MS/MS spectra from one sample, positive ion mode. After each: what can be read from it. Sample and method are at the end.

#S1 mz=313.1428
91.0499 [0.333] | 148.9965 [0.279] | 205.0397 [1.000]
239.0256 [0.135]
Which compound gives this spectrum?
Ion formula C19H21O4+; adduct and structure open. A better scan would help confirm this. Much of the strong signal is not assigned to this ion. Observed at 5.6 min.

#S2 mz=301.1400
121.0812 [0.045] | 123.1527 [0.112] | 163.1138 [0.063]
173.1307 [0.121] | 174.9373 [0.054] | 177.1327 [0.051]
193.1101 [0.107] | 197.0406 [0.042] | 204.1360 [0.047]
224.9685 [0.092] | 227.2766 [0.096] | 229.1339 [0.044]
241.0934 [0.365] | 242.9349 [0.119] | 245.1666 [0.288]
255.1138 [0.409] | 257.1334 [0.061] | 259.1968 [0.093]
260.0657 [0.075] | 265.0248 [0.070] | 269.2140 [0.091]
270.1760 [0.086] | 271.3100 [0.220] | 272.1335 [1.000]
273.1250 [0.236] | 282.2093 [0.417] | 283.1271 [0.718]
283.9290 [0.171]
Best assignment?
Tentative composition C16H22NaO4+. This ion alone may not settle the call. Observed at 5.2 min.

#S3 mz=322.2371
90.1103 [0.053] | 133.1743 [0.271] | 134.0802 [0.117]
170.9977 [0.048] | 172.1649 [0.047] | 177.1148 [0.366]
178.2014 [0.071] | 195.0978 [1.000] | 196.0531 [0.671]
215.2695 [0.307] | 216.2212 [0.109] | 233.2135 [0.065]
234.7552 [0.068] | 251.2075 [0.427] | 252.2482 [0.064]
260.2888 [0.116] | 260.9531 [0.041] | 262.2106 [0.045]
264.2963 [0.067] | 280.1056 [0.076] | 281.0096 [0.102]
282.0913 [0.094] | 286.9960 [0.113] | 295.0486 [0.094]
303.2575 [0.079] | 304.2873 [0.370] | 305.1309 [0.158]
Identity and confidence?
Tentative composition C19H32NO3+. Much of the strong signal is not assigned to this ion. Observed at 5.3 min.

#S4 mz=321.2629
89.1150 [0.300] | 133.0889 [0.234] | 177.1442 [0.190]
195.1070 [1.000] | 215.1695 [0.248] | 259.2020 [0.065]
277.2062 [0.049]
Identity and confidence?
Ion formula C17H37O5+; adduct and structure open. A better scan would help confirm this. Much of the strong signal is not assigned to this ion. Observed at 5.5 min.

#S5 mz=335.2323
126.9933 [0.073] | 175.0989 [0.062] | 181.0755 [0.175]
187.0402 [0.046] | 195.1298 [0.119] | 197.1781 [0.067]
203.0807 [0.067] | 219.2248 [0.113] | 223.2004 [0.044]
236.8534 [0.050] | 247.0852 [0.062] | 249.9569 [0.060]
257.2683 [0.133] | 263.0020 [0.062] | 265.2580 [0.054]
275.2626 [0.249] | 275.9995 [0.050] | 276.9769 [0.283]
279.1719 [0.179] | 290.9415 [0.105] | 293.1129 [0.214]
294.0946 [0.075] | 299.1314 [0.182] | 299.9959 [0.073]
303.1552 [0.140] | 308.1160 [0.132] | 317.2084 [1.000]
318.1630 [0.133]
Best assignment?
Tentative composition C19H31N2O3+. A better scan would help confirm this. Much of the strong signal is not assigned to this ion. Observed at 5.0 min.

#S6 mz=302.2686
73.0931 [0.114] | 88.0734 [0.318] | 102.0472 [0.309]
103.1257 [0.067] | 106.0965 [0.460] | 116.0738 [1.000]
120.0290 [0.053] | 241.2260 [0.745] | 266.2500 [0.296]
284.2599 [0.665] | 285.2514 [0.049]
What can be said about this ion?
Ion formula C17H36NO3+; adduct and structure open. A better scan would help confirm this. Much of the strong signal is not assigned to this ion. Observed at 6.0 min.

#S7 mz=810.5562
121.0645 [0.100] "C8H9O+" | 131.0702 [0.133] "C6H11O3+" | 133.0857 [1.000] "C6H13O3+"
147.0803 [0.118] "C10H11O+" | 149.0958 [0.065] "C10H13O+" | 163.1117 [0.041] "C11H15O+"
165.0909 [0.140] "C10H13O2+" | 175.0963 [0.095] "C8H15O4+" | 177.1119 [0.281] "C8H17O4+"
191.1064 [0.059] "C12H15O2+" | 193.1220 [0.052] "C12H17O2+" | 209.1170 [0.072] "C12H17O3+"
211.1327 [0.045] "C12H19O3+" | 221.1384 [0.052] "C10H21O5+" | 247.2054 [0.486] "C17H27O+"
273.2211 [0.104] "C19H29O+" | 289.2524 [0.056] "C20H33O+" | 291.2316 [0.796] "C19H31O2+"
317.2469 [0.048] "C21H33O2+" | 335.2575 [0.062] "C21H35O3+"
What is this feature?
Tentatively CCCCCCCCCc1ccc(OCCOCCOCCOCCOCCOCCOCCOCCOCCOCCOCCOCCOCCO)cc1 or a related isomer (C41H76O14, [M+NH4]+). Class: Phenol ethers. Confidence 0.53. Observed at 6.1 min.
Possible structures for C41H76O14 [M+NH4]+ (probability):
- CCCCCCCCCc1ccc(OCCOCCOCCOCCOCCOCCOCCOCCOCCOCCOCCOCCOCCO)cc1 (0.38)
- CCC(C)CCC(CC)c1ccc(OCCOCCOCCOCCOCCOCCOCCOCCOCCOCCOCCOCCOCCO)cc1 (0.06)
- CCCCCCC(C)(C)c1ccc(OCCOCCOCCOCCOCCOCCOCCOCCOCCOCCOCCOCCOCCO)cc1 (0.05)
- CCCCCC(C)(CC)c1ccc(OCCOCCOCCOCCOCCOCCOCCOCCOCCOCCOCCOCCOCCO)cc1 (0.04)
- something else (0.47)

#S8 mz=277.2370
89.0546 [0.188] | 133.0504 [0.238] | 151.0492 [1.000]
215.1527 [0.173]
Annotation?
Ion formula C15H33O4+; adduct and structure open. A better scan would help confirm this. Much of the strong signal is not assigned to this ion. Observed at 5.7 min.

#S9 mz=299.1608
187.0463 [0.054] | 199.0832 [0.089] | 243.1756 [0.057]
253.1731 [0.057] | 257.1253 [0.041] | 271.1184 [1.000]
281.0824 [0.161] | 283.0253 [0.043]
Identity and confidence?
Ion formula C17H24NaO3+; adduct and structure open. This ion alone may not settle the call. Much of the strong signal is not assigned to this ion. Observed at 5.1 min.

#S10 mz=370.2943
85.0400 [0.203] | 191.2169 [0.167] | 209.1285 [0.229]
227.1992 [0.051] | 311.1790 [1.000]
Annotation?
Tentative composition C21H40NO4+. Much of the strong signal is not assigned to this ion. Observed at 5.0 min.

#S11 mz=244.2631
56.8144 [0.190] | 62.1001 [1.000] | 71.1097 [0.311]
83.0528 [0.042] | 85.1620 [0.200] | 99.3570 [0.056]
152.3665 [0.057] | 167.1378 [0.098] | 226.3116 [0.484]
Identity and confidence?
Tentative composition C15H34NO+. Much of the strong signal is not assigned to this ion. Observed at 6.2 min.

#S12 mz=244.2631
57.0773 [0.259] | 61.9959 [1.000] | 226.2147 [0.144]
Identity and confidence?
Tentative composition C15H34NO+. Much of the strong signal is not assigned to this ion. Observed at 5.7 min.

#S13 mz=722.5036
121.0646 [0.187] "C8H9O+" | 131.0703 [0.088] "C6H11O3+" | 133.0858 [1.000] "C6H13O3+"
147.0804 [0.156] "C10H11O+" | 149.0960 [0.091] "C10H13O+" | 163.1117 [0.051] "C11H15O+"
165.0910 [0.192] "C10H13O2+" | 175.0965 [0.055] "C8H15O4+" | 177.1120 [0.226] "C8H17O4+"
191.1066 [0.059] "C12H15O2+" | 193.1222 [0.046] "C12H17O2+" | 209.1171 [0.076] "C12H17O3+"
247.2056 [0.637] "C17H27O+" | 273.2213 [0.086] "C19H29O+" | 289.2526 [0.043] "C20H33O+"
291.2318 [0.860] "C19H31O2+" | 292.2350 [0.062] | 335.2579 [0.043] "C21H35O3+"
What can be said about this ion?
Tentatively CCCCCCCCCc1ccc(OCCOCCOCCOCCOCCOCCOCCOCCOCCOCCOCCO)cc1 or a related isomer (C37H68O12, [M+NH4]+). Class: Phenol ethers. Confidence 0.53. Observed at 6.2 min.
Possible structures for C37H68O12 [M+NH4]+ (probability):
- CCCCCCCCCc1ccc(OCCOCCOCCOCCOCCOCCOCCOCCOCCOCCOCCO)cc1 (0.39)
- CCCCCCC(C)(C)c1ccc(OCCOCCOCCOCCOCCOCCOCCOCCOCCOCCOCCO)cc1 (0.05)
- CCC(C)CCC(CC)c1ccc(OCCOCCOCCOCCOCCOCCOCCOCCOCCOCCOCCO)cc1 (0.05)
- CCCCCC(C)(CC)c1ccc(OCCOCCOCCOCCOCCOCCOCCOCCOCCOCCOCCO)cc1 (0.04)
- something else (0.47)

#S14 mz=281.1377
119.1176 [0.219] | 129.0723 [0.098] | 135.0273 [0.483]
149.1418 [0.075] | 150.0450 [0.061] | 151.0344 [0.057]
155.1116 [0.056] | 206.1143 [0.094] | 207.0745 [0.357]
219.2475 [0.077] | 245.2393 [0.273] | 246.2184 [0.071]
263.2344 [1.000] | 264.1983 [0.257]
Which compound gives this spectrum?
Tentative composition C15H21O5+. A better scan would help confirm this. Much of the strong signal is not assigned to this ion. Observed at 5.9 min.

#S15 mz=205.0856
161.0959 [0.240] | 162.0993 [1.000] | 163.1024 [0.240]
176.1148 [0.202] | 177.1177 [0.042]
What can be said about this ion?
Tentative composition C12H13O3+. A better scan would help confirm this. Observed at 5.2 min.

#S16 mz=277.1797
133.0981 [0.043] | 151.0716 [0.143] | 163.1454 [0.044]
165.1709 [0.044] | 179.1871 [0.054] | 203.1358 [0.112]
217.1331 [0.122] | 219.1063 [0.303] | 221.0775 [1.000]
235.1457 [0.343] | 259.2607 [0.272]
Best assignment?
Ion formula C17H25O3+; adduct and structure open. A better scan would help confirm this. Much of the strong signal is not assigned to this ion. Observed at 5.4 min.

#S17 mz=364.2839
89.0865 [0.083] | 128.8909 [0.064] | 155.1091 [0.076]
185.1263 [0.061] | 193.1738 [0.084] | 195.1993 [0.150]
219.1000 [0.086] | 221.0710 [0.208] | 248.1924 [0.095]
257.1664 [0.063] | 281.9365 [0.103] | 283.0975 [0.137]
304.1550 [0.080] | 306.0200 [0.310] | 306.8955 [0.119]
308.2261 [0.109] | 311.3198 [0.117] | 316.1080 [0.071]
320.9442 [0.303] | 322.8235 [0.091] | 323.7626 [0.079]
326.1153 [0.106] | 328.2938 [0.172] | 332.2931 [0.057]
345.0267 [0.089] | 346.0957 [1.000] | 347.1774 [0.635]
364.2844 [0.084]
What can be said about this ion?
Tentative composition C22H38NO3+. Much of the strong signal is not assigned to this ion. Observed at 5.1 min.

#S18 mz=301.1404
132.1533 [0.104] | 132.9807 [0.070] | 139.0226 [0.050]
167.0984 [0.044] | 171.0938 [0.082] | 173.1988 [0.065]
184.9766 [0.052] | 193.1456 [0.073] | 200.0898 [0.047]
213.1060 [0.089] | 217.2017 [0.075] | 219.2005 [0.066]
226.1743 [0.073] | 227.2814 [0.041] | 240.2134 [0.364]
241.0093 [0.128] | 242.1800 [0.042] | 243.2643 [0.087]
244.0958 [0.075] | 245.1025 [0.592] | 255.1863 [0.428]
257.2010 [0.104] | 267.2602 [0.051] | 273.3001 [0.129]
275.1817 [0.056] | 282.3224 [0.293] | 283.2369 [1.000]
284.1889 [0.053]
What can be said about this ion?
Tentative composition C16H22NaO4+. A better scan would help confirm this. Observed at 5.7 min.

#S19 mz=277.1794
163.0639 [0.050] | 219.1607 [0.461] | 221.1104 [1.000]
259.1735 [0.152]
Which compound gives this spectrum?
Tentative composition C17H25O3+. This ion alone may not settle the call. Much of the strong signal is not assigned to this ion. Observed at 5.0 min.

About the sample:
Organism: Homo sapiens
Method: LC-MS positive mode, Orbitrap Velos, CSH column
Extract: modified Folch chloroform/methanol
Material: plasma
Title: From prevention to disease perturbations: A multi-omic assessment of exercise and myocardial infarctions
